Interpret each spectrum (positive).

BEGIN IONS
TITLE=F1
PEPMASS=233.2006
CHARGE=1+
68.9392 3
72.0808 3 C4H10N+
73.0284 5
88.9232 3
104.0085 5
148.0855 4
148.1120 7 C10H14N+ (C5H11N lost)
150.0655 3
151.1223 3 C9H15N2+ (C6H10 lost)
162.1285 13 C11H16N+ (C4H9N lost)
168.8900 3
174.1026 6
174.1275 13 C12H16N+ (C3H9N lost)
176.1434 7 C12H18N+ (C3H7N lost)
190.1591 21 C13H20N+ (C2H5N lost)
216.1737 4 C15H22N+ (NH3 lost)
233.2007 100 precursor
END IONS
Likely formula C15H24N2 ([M+H]+, ion C15H25N2+). A better scan would help confirm this. Estimated probability 0.82. Elutes at 707 s.

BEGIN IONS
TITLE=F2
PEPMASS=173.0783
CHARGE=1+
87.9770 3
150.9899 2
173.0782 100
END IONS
Reads as inorganic or metal-containing ion. A better scan would help confirm this. Estimated probability 0.75. Elutes at 700 s.

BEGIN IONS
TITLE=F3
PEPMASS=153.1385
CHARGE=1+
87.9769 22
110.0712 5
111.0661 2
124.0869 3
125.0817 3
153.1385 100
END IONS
Composition C9H17N2+; not identified further. A better scan would help confirm this. Elutes at 701 s.

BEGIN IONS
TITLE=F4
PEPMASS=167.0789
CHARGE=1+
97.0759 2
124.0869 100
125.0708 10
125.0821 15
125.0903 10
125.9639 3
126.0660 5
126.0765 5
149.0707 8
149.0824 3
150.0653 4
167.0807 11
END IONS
Fragments with one fitting formula: 125.0821 C5H9N4+, 125.0708 C6H9N2O+. No formula scored well. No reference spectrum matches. Elutes at 704 s.

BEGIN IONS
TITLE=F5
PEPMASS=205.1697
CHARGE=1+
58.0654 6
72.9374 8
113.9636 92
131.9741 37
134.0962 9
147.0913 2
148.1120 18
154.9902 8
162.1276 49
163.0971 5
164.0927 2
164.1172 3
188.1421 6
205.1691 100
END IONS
Likely formula C13H20N2 ([M+H]+, ion C13H21N2+). Elutes at 705 s.

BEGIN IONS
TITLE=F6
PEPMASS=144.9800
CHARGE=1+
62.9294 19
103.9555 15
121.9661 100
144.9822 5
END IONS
Reads as inorganic or metal-containing ion. A better scan would help confirm this. Estimated probability 0.78. Elutes at 703 s.

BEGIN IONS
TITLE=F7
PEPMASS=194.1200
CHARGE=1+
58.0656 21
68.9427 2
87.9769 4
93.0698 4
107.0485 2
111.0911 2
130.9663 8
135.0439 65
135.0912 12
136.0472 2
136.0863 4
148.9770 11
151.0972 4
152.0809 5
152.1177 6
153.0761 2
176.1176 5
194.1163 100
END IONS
Fragments with one fitting formula: 58.0656 C3H8N+. No formula scored well. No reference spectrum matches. Elutes at 706 s.

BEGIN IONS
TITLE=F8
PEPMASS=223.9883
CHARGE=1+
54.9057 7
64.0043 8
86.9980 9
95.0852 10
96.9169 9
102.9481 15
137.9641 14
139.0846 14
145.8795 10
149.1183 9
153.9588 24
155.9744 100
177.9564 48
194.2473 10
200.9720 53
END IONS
Reads as inorganic or metal-containing ion. Estimated probability 0.80. Elutes at 707 s.

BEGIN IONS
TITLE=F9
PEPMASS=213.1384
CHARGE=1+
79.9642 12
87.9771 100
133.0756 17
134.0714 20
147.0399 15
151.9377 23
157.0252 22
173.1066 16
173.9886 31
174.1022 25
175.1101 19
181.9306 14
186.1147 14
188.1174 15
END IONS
Fragments with one fitting formula: 173.1066 C11H13N2+, 133.0756 C8H9N2+. No formula scored well. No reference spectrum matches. Elutes at 706 s.

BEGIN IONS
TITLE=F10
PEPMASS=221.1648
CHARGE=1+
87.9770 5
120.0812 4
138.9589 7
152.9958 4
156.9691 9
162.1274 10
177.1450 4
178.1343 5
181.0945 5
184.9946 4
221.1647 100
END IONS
Composition C13H21N2O+; not identified further. A better scan would help confirm this. Elutes at 703 s.

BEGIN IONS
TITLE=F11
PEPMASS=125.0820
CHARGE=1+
59.0607 1 C2H7N2+ (C3H2N2 lost)
83.0604 6 C4H7N2+ (CH2N2 lost)
84.0445 5
84.0556 9 C3H6N3+ (C2H3N lost)
84.0808 1
97.0760 1
107.0603 3
125.0821 100 precursor
END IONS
Tentative composition C5H9N4+. Estimated probability 0.88. Elutes at 705 s.

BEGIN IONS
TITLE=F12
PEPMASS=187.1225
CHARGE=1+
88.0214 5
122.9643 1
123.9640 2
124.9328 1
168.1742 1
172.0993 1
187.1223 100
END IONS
Tentative composition C12H15N2+. Another ion of the same compound would help confirm this. Elutes at 705 s.

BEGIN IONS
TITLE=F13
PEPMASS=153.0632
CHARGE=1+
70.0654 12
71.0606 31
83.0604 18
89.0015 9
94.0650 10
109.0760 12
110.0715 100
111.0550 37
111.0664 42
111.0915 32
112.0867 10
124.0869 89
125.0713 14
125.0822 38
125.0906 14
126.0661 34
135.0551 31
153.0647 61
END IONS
Fragments with one fitting formula: 111.0664 C4H7N4+, 111.0550 C5H7N2O+, 83.0604 C4H7N2+, 71.0606 C3H7N2+, 70.0654 C4H8N+. No formula scored well. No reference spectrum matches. Elutes at 704 s.

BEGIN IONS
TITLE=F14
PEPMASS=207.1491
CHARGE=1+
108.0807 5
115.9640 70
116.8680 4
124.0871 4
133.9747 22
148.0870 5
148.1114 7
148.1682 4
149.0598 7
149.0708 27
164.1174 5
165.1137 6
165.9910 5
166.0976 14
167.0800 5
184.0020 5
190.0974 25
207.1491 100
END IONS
Tentative composition C12H19N2O+. A better scan would help confirm this. Elutes at 704 s.

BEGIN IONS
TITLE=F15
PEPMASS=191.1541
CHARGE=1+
109.0754 3
133.0640 4
134.0958 3
148.0860 4
148.1119 99 C10H14N+ (C2H5N lost)
149.0710 2
149.0816 6
149.1159 3
150.1028 7
174.1274 11 C12H16N+ (NH3 lost)
191.1532 100 precursor
END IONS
Likely formula C12H18N2 ([M+H]+, ion C12H19N2+). Estimated probability 0.88. Elutes at 706 s.

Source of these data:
Organism or sample type: Rattus
Mass spectrometer: Q Exactive
Preparation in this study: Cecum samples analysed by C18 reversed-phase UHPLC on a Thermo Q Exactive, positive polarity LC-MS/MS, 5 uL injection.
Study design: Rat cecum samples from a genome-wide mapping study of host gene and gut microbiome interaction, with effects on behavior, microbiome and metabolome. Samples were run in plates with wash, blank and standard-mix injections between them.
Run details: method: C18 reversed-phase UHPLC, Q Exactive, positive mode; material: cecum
Title: SEED - Rat Cecum
